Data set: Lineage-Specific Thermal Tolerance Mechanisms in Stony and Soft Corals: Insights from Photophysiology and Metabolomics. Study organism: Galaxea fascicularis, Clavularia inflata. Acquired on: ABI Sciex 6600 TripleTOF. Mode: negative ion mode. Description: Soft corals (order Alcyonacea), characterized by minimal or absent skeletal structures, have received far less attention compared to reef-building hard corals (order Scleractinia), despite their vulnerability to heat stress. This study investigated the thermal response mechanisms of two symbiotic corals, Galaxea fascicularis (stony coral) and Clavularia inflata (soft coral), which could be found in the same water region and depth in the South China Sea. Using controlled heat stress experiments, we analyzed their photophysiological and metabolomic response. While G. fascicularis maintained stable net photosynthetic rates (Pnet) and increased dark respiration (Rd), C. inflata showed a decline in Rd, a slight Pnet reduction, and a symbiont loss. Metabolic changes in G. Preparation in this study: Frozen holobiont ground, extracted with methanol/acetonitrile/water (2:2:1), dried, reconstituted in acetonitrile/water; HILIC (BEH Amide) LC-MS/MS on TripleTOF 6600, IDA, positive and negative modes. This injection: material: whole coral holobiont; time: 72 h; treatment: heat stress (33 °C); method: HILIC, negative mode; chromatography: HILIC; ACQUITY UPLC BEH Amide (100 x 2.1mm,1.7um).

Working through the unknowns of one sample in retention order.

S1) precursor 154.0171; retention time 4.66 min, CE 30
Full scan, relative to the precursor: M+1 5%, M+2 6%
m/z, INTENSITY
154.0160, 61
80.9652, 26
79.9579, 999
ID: C3H8NO4S-; most likely C3H9NO4S as [M-H]-. No structure assigned. Class: Organic sulfonic acids and derivatives.

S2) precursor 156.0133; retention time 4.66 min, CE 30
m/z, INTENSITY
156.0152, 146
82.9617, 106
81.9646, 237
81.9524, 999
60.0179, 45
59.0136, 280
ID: Likely inorganic or metal-containing ion.

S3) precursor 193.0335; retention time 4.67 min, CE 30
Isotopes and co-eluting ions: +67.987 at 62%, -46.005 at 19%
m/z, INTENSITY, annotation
72.9925, 999, C2HO3-
59.0152, 45, C2H3O2-
45.0006, 29, 
ID: Ion formula probably C6H9O7-.

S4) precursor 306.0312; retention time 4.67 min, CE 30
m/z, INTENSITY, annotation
148.0395, 794, C8H6NO2-
126.0075, 183, 
126.0009, 549, C5H4NOS-
124.0117, 999, 
124.0013, 545, 
61.9897, 257, 
46.9968, 335, CH3S-
ID: Ion formula probably C10H12NO8S-. Another ion of the same compound would help confirm this.

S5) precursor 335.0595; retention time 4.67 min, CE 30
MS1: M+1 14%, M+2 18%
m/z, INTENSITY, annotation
175.0293, 142, 
175.0094, 284, C2H7O9-
155.0283, 134, 
155.0165, 334, 
154.0113, 999, 
115.0042, 115, C4H3O4-
112.9898, 57, C4HO4-
111.0042, 170, 
99.0086, 187, C4H3O3-
57.0369, 304, 
ID: Ion formula probably C12H15O11-. A better scan would help confirm this.

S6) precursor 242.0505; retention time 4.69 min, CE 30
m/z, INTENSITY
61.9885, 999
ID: Ion formula C6H12NO9-; adduct and structure open. A better scan would help confirm this.

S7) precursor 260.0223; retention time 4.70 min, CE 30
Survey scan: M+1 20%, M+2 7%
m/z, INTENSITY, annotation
199.0054, 32, 
180.0665, 78, C9H10NO3- (loss of SO3)
119.0474, 42, 
61.9892, 999, 
ID: Ion formula probably C9H10NO6S-.

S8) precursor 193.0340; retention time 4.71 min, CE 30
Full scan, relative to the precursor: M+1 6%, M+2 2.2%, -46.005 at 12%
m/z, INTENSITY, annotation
72.9930, 999, C2HO3-
59.0167, 29, 
44.9977, 78, CHO2-
ID: Ion formula probably C6H9O7-.

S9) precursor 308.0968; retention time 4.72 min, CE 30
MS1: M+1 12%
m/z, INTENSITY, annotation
128.0355, 999, C5H6NO3-
ID: Tentatively NC(CCC(=O)OC1OC(CO)C(O)C(O)C1O)C(=O)O or a related isomer (C11H19NO9, [M-H]-). A better scan would help confirm this.
Candidates for C11H19NO9 [M-H]-, with the chance of each: NC(CCC(=O)OC1OC(CO)C(O)C(O)C1O)C(=O)O: 0.30; something else: 0.70

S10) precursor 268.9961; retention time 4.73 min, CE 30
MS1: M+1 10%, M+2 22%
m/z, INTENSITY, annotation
189.0387, 592, C7H9O6- (loss of SO3)
174.0164, 243, 
129.0189, 999, C5H5O4-
113.9992, 54, 
99.0073, 116, C4H3O3-
96.9601, 39, 
86.0018, 21, 
ID: C7H9O9S-; most likely C7H10O9S as [M-H]-. No structure assigned.
Candidates for C7H10O9S [M-H]-, with the chance of each: COC1=C(OS(=O)(=O)O)C(=O)OC1C(O)CO (in silico): 0.13; COC1=C(OS(=O)(=O)O)C(C(O)CO)OC1=O (in silico): 0.08; something else: 0.79

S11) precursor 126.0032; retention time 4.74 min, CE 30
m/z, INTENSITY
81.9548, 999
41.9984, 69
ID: Likely inorganic or metal-containing ion.

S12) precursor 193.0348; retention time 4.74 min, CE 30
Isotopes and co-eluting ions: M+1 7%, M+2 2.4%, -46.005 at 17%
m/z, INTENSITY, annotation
122.0718, 26, 
72.9924, 999, C2HO3-
44.9993, 41, CHO2-
ID: Ion formula probably C6H9O7-.

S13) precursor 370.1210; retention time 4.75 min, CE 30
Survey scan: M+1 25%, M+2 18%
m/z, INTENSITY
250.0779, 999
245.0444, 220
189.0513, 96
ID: Ion formula C17H21O9-; adduct and structure open. The selected precursor is its M+1 isotope peak.

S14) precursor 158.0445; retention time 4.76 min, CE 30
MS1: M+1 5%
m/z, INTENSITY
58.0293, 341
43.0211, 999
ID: C6H8NO4-; most likely C6H9NO4 as [M-H]-. No structure assigned. Some main peaks are unassigned, so the spectrum may be mixed.

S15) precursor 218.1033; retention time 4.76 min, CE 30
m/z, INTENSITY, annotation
60.0176, 102, 
59.0143, 999, C2H3O2-
ID: C9H16NO5-; most likely C9H17NO5 as [M-H]-. No structure assigned. The spectrum may be mixed.

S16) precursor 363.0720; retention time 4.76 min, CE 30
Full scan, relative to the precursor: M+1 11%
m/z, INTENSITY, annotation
289.0750, 932, C15H13O6- (loss of C2H2O3)
261.0479, 531, 
261.0377, 354, C13H9O6-
200.9589, 155, 
157.0271, 92, 
72.9935, 999, C2HO3-
ID: Ion formula probably C17H15O9-. A better scan would help confirm this.

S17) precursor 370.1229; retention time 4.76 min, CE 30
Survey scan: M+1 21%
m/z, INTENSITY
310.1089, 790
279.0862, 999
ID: C17H21O9-; most likely C17H22O9 as [M-H]-. No structure assigned. The selected precursor is its M+1 isotope peak.

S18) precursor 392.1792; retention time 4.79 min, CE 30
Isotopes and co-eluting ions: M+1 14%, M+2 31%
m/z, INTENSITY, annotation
357.1425, 999, C19H21N2O5- (loss of H2O + NH3)
313.9400, 144, 
313.1572, 719, C18H21N2O3- (loss of CH5NO3)
277.1544, 203, C15H21N2O3-
222.1014, 121, 
218.0897, 120, 
164.0710, 312, C9H10NO2-
155.0822, 101, C7H11N2O2-
113.0377, 130, 
96.0103, 199, C4H2NO2-
ID: Ion formula probably C19H26N3O6-.
Candidates for C19H27N3O6 [M-H]-, with the chance of each: Asp-Ile-Phe, CCC(C)C(NC(=O)C(N)CC(=O)O)C(=O)NC(Cc1ccccc1)C(=O)O: 0.20; Asp-Leu-Phe, CC(C)CC(NC(=O)C(N)CC(=O)O)C(=O)NC(Cc1ccccc1)C(=O)O: 0.09; Asp-Phe-Leu, CC(C)CC(NC(=O)C(Cc1ccccc1)NC(=O)C(N)CC(=O)O)C(=O)O: 0.04; Asp-Phe-Ile, CCC(C)C(NC(=O)C(Cc1ccccc1)NC(=O)C(N)CC(=O)O)C(=O)O: 0.04; something else: 0.63

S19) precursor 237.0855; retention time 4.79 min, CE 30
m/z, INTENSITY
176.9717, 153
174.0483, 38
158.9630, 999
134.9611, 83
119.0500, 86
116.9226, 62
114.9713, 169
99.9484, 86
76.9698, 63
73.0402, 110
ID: Ion formula probably C11H13N2O4-. Some main peaks are unassigned, so the spectrum may be mixed. The spectrum may be mixed.

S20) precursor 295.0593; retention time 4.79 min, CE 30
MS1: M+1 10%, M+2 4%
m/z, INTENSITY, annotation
295.0583, 999, C9H15N2O7S- precursor
277.0468, 6, C9H13N2O6S- (loss of H2O)
197.0929, 31, C9H13N2O3- (loss of H2O4S)
158.0479, 14, 
157.0599, 23, 
154.0169, 67, C3H8NO4S-
136.9906, 92, C3H5O4S-
96.0453, 21, C5H6NO-
80.9641, 50, HO3S-
79.9557, 7, 
ID: Ion formula probably C9H15N2O7S-.

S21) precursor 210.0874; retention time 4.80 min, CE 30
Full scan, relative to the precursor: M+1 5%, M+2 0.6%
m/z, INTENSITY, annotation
168.0753, 509, 
72.0107, 999, C2H2NO2-
58.0315, 299, C2H4NO-
ID: Tentatively N-Acetyl-3-methylhistidine, CC(=O)NC(Cc1cncn1C)C(=O)O (C9H13N3O3, [M-H]-). A better scan would help confirm this.
Candidates for C9H13N3O3 [M-H]-, with the chance of each: N-Acetyl-3-methylhistidine, CC(=O)NC(Cc1cncn1C)C(=O)O: 0.53; N-Acetyl-1-methyl-histidine, CC(=O)NC(Cc1cn(C)cn1)C(=O)O: 0.06; something else: 0.41

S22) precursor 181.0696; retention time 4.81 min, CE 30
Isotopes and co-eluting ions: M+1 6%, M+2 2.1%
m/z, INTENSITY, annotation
101.0263, 999, C4H5O3- (loss of C2H8O3)
71.0120, 838, C3H3O2-
ID: C6H13O6-; most likely C6H14O6 as [M-H]-. No structure assigned. A better scan would help confirm this.
Candidates for C6H14O6 [M-H]-, with the chance of each: Mannitol, OCC(O)C(O)C(O)C(O)CO: 0.37; 3-(hydroxymethyl)pentane-1,2,3,4,5-pentol, OCC(O)C(O)(CO)C(O)CO: 0.04; 3-[(1S)-1,2-dihydroxyethoxy]butane-1,2,4-triol, OCC(O)OC(CO)C(O)CO: 0.03; something else: 0.56

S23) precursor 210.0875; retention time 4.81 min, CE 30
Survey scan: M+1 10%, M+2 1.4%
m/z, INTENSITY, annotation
168.0867, 333, 
168.0757, 999, 
151.0527, 986, C7H7N2O2- (loss of C2H5NO)
58.0302, 954, C2H4NO-
42.0017, 375, 
ID: Ion formula C9H12N3O3-; adduct and structure open. Class: Carboxylic acids and derivatives.

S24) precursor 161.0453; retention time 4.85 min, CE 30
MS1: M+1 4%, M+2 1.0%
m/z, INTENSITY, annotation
73.0313, 333, C3H5O2- (loss of C3H4O3)
59.0137, 899, C2H3O2-
41.0071, 999, 
ID: C6H9O5-; most likely C6H10O5 as [M-H]-. No structure assigned.
Candidates for C6H10O5 [M-H]-, with the chance of each: 1-Deoxy-erythro-hexo-2,3-diulose, CC(=O)C1(O)OCC(O)C1O: 0.27; 2-(hydroxymethyl)-3,4-dihydro-2H-pyran-3,4,6-triol, OCC1OC(O)=CC(O)C1O: 0.08; 2-deoxy-glucono-1,5-lactone, O=C1CC(O)C(O)C(CO)O1: 0.08; something else: 0.57

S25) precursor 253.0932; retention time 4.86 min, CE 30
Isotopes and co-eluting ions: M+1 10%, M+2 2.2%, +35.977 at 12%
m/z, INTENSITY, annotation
125.0259, 24, 
119.0353, 36, 
113.0261, 32, 
101.0243, 150, C4H5O3-
89.0260, 271, C3H5O3-
87.0096, 69, C3H3O3-
85.0296, 91, C4H5O2-
73.0297, 30, 
71.0143, 381, C3H3O2-
59.0150, 999, C2H3O2-
ID: Tentatively OCC(O)COC1OC(CO)C(O)C(O)C1O or a related isomer (C9H18O8, [M-H]-). Class: Glycerolipids.
Candidates for C9H18O8 [M-H]-, with the chance of each: OCC(O)COC1OC(CO)C(O)C(O)C1O: 0.58; 2-(alpha-galactosyl)glycerol, OCC(CO)OC1OC(CO)C(O)C(O)C1O: 0.14; OCC(CO)OC1(O)COC(CO)C(O)C1O: 0.03; something else: 0.25

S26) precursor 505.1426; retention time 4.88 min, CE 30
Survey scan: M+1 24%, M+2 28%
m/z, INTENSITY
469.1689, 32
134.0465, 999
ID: Ion formula probably C21H23FN6O6P-.

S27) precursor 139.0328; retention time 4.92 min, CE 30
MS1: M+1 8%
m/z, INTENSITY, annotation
76.9673, 72, 
67.0244, 269, 
57.9756, 999, CNS- (loss of C5H7N)
ID: Ion formula probably C6H7N2S-.

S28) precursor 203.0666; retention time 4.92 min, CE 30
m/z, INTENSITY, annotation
159.0382, 49, 
115.0439, 41, 
87.0565, 162, C3H7N2O-
74.0235, 55, C2H4NO2-
61.0181, 30, 
59.0132, 999, C2H3O2-
ID: Ion formula probably C7H11N2O5-. The spectrum may be mixed.

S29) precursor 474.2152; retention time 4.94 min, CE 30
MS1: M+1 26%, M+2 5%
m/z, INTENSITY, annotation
474.2128, 37, 
430.2127, 105, 
430.1862, 351, C18H28N3O9- (loss of CH4N2)
386.2039, 100, C16H28N5O6- (loss of C3H4O3)
386.1690, 999, C15H24N5O7- (loss of C4H8O2)
214.1053, 25, 
186.0869, 139, C7H12N3O3-
ID: Ion formula probably C19H32N5O9-.

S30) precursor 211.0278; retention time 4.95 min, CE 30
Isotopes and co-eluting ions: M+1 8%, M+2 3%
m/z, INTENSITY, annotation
124.0175, 584, 
123.0007, 349, C5H3N2S- (loss of C2H4N2O2)
98.0068, 519, C4H4NS-
96.9863, 310, C3HN2S-
57.9771, 999, CNS-
ID: C7H7N4O2S-; most likely C7H8N4O2S as [M-H]-. No structure assigned. A better scan would help confirm this.

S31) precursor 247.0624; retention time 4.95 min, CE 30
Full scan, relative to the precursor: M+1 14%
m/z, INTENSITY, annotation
141.0758, 95, 
101.0411, 27, 
83.0140, 999, C4H3O2-
61.9874, 84, 
59.0165, 41, 
57.0342, 40, C3H5O-
55.0222, 148, 
43.0004, 105, 
ID: Ion formula probably C13H11O5-. Another ion of the same compound would help confirm this.

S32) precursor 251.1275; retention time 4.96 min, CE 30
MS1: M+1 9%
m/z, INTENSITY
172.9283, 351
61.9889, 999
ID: Ion formula probably C14H19O4-. May be an in-source fragment. Some main peaks are unassigned, so the spectrum may be mixed.

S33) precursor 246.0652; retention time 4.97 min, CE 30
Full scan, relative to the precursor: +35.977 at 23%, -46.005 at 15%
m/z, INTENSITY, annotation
140.0744, 708, 
138.0563, 469, C7H8NO2-
83.0132, 999, C4H3O2-
61.9924, 471, 
ID: Ion formula probably C9H13ClN3O3-. Another ion of the same compound would help confirm this.

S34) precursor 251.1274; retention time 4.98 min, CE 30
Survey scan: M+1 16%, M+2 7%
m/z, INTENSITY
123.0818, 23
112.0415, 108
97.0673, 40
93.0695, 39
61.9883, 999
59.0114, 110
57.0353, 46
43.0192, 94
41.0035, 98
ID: Ion formula probably C14H19O4-. May be an in-source fragment. Some main peaks are unassigned, so the spectrum may be mixed.
